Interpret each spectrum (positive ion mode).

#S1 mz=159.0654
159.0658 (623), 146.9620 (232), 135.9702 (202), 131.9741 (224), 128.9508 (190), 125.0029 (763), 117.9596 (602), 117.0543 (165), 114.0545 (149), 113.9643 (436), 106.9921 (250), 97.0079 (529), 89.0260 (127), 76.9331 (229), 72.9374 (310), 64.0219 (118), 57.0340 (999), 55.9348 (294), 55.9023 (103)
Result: Composition C7H11O4+; not identified further. This scan alone may not settle the call. Elutes at 4.1 min.

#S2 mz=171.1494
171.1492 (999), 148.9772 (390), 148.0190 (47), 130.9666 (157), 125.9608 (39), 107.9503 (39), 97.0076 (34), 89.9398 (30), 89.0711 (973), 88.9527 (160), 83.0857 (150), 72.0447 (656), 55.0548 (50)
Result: Tentatively 3-Cyclohexyl-1,1-dimethylurea, CN(C)C(=O)NC1CCCCC1 or a related isomer (C9H18N2O, [M+H]+). (p = 0.50). Elutes at 4.1 min.
Peak formulas, by exact mass: 171.1492: C9H19N2O+ (precursor); 89.0711: C3H9N2O+ (loss of C6H10); 83.0857: C6H11+ (loss of C3H8N2O); 72.0447: C3H6NO+ (loss of C6H13N); 55.0548: C4H7+
Chance of each structure for C9H18N2O [M+H]+: 0.37 3-Cyclohexyl-1,1-dimethylurea, CN(C)C(=O)NC1CCCCC1; 0.63 something else

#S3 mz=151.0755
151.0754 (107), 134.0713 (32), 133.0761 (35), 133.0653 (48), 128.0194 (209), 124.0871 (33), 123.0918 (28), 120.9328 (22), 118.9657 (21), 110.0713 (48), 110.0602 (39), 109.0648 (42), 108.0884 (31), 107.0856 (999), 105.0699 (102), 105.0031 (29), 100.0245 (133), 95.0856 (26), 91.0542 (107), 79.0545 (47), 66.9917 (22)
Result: Ion C9H11O2+, likely [M+H]+ of C9H10O2; structure open. Class: Benzene and substituted derivatives. This scan alone may not settle the call. (p = 0.93). Elutes at 4.2 min.
Peak formulas, by exact mass: 151.0754: C9H11O2+ (precursor); 133.0653: C9H9O+ (loss of H2O); 109.0648: C7H9O+ (loss of C2H2O); 107.0856: C8H11+ (loss of CO2); 105.0699: C8H9+ (loss of CH2O2); 91.0542: C7H7+ (loss of C2H4O2); 79.0545: C6H7+ (loss of C3H4O2)
Chance of each structure for C9H10O2 [M+H]+: 0.19 3,4-Dimethylbenzoic acid, Cc1ccc(C(=O)O)cc1C; 0.08 2,3-dimethylbenzoic acid, Cc1cccc(C(=O)O)c1C; 0.07 3,5-dimethylbenzoic acid, Cc1cc(C)cc(C(=O)O)c1; 0.04 2,4-dimethylbenzoic acid, Cc1ccc(C(=O)O)c(C)c1; 0.62 something else

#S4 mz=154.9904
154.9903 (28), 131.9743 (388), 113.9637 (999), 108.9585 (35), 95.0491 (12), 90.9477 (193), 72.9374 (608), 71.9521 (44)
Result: Likely inorganic or metal-containing ion. (p = 0.80). Elutes at 4.2 min.

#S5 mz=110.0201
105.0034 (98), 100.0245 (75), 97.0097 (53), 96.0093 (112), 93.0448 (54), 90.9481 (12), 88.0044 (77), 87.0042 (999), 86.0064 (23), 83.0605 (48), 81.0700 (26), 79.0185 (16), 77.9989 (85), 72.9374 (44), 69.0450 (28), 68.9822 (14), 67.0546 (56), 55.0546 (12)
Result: Probably not a sample metabolite as such: magnesium adduct ion, MgC2H4N3O+. This scan alone may not settle the call. (p = 0.89). Elutes at 4.2 min.

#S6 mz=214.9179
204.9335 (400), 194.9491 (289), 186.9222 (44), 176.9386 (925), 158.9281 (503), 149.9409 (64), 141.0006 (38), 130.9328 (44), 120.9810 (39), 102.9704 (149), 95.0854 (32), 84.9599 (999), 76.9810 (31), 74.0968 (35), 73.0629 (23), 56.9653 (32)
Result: Likely inorganic or metal-containing ion. (p = 0.80). Elutes at 4.3 min.

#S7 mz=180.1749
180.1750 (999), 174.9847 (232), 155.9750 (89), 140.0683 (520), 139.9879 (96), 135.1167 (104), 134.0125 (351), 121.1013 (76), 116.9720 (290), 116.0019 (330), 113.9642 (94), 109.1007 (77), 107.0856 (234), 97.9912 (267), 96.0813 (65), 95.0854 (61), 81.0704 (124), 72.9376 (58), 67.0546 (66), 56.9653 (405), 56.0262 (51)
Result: Composition C12H22N+; not identified further. This scan alone may not settle the call. Much of the strong signal is not assigned to this ion. Elutes at 4.3 min.

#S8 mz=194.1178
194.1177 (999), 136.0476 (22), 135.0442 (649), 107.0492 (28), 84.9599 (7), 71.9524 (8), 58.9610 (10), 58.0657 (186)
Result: [M]+ of C11H16NO2; best candidate, uncertain: (4-carboxyphenyl)methyl-trimethylazanium, C[N+](C)(C)Cc1ccc(C(=O)O)cc1. (p = 0.58). Elutes at 4.3 min.
Peak formulas, by exact mass: 194.1177: C11H16NO2+ (precursor); 135.0442: C8H7O2+ (loss of C3H9N); 107.0492: C7H7O+ (loss of C4H9NO); 58.0657: C3H8N+
Chance of each structure for C11H16NO2 [M]+: 0.58 (4-carboxyphenyl)methyl-trimethylazanium, C[N+](C)(C)Cc1ccc(C(=O)O)cc1; 0.06 (3-carboxyphenyl)methyl-trimethylazanium, C[N+](C)(C)Cc1cccc(C(=O)O)c1; 0.36 something else

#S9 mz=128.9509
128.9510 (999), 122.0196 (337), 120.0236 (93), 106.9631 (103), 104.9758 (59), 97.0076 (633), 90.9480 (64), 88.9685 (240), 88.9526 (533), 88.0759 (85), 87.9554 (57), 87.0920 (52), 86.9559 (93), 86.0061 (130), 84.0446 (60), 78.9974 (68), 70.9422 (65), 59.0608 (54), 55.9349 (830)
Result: Likely inorganic or metal-containing ion. (p = 0.80). Elutes at 4.4 min.

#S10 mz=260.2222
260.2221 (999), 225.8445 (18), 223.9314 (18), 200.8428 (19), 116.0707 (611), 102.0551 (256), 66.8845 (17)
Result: Ion C14H30NO3+, likely [M+H]+ of C14H29NO3; structure open. (p = 0.73). Elutes at 4.4 min.
Peak formulas, by exact mass: 260.2221: C14H30NO3+ (precursor); 116.0707: C5H10NO2+; 102.0551: C4H8NO2+
Chance of each structure for C14H26O3 [M+NH4]+: 0.12 3-oxotetradecanoic acid, CCCCCCCCCCCC(=O)CC(=O)O; 0.88 something else

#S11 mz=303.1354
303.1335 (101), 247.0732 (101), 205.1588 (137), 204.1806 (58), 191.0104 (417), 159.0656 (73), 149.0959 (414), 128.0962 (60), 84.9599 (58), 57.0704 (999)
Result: Ion formula probably C14H24O5P+. (p = 0.65). Elutes at 4.5 min.
Peak formulas, by exact mass: 303.1335: C14H24O5P+ (precursor); 247.0732: C10H16O5P+ (loss of C4H8); 205.1588: C14H21O+ (loss of H3PO4); 191.0104: C6H8O5P+; 149.0959: C10H13O+; 57.0704: C4H9+
Chance of each structure for C14H23O5P [M+H]+: 0.19 (3,5-ditert-butyl-4-hydroxyphenyl) dihydrogen phosphate, CC(C)(C)c1cc(OP(=O)(O)O)cc(C(C)(C)C)c1O; 0.04 CC(C)(C)c1cc(OP(=O)(O)O)c(C(C)(C)C)cc1O (in silico); 0.77 something else

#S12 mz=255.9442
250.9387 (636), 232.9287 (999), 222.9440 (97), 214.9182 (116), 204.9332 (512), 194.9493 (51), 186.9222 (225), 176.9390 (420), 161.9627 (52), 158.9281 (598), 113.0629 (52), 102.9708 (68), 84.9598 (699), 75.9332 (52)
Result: Likely inorganic or metal-containing ion. (p = 0.80). Elutes at 4.5 min.

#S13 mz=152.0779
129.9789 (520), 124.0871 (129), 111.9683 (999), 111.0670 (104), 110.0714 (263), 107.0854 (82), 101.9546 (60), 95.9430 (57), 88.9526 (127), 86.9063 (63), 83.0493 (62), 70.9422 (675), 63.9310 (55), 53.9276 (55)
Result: No confident formula. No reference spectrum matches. Elutes at 4.5 min.

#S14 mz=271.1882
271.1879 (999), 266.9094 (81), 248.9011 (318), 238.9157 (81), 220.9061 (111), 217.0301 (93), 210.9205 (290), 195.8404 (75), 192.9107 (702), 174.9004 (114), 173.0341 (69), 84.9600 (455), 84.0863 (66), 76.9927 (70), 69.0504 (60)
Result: Likely inorganic or metal-containing ion. (p = 0.80). Elutes at 4.6 min.

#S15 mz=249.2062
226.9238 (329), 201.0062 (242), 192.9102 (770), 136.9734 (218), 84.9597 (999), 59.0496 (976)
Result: Composition C13H29O4+; not identified further. This scan alone may not settle the call. Much of the strong signal is not assigned to this ion. Elutes at 4.7 min.

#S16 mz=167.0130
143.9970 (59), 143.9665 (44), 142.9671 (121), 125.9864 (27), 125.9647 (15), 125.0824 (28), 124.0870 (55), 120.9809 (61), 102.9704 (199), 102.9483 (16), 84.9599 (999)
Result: Probably not a sample metabolite as such: calcium adduct ion, CaC5H7N2O2+. (p = 0.86). Elutes at 4.7 min.

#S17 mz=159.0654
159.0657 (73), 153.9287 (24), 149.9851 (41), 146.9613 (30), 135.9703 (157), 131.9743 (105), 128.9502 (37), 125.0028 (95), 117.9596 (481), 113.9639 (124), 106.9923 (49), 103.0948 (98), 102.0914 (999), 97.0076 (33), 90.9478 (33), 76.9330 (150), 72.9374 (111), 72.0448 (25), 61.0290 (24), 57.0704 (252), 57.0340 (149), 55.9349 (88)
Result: Composition C7H11O4+; not identified further. This scan alone may not settle the call. Elutes at 4.7 min.

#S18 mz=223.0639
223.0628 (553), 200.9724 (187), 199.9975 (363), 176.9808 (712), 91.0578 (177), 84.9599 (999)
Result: Likely inorganic or metal-containing ion. This scan alone may not settle the call. (p = 0.78). Elutes at 4.7 min.

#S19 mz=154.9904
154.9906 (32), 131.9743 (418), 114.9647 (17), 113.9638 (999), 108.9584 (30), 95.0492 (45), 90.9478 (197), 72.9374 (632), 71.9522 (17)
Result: Likely inorganic or metal-containing ion. (p = 0.80). Elutes at 4.7 min.

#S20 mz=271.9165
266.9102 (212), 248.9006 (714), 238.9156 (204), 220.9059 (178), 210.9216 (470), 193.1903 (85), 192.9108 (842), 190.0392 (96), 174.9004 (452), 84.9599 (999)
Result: Likely inorganic or metal-containing ion. (p = 0.80). Elutes at 4.7 min.

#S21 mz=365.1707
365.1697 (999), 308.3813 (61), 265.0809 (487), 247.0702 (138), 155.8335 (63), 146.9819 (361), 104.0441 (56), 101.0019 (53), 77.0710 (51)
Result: Ion C14H31NaO7P+, likely [M+Na]+ of C14H31O7P; structure open. (p = 0.82). Elutes at 4.7 min.
Peak formulas, by exact mass: 365.1697: C14H31NaO7P+ (precursor); 265.0809: C8H19NaO6P+; 247.0702: C8H17NaO5P+; 146.9819: C2H5NaO4P+
Chance of each structure for C14H31O7P [M+Na]+: 0.45 bis(2-butoxyethyl) 2-hydroxyethyl phosphate, CCCCOCCOP(=O)(OCCO)OCCOCCCC; 0.55 something else

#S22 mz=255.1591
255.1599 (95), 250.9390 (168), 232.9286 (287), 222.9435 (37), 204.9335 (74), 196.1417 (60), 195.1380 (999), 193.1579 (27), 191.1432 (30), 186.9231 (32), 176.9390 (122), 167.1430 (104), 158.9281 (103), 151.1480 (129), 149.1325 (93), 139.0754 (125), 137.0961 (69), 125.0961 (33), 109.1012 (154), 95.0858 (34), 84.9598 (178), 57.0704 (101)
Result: Ion C14H23O4+, likely [M+H]+ of C14H22O4; structure open. (p = 0.90). Elutes at 4.7 min.
Peak formulas, by exact mass: 255.1599: C14H23O4+ (precursor); 195.1380: C12H19O2+ (loss of C2H4O2); 167.1430: C11H19O+ (loss of C3H4O3); 151.1480: C11H19+; 149.1325: C11H17+; 139.0754: C8H11O2+; 137.0961: C9H13O+; 109.1012: C8H13+; 57.0704: C4H9+

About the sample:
Instrument: Q Exactive
Run type: blank
Data set: SEED - Saliva Dataset
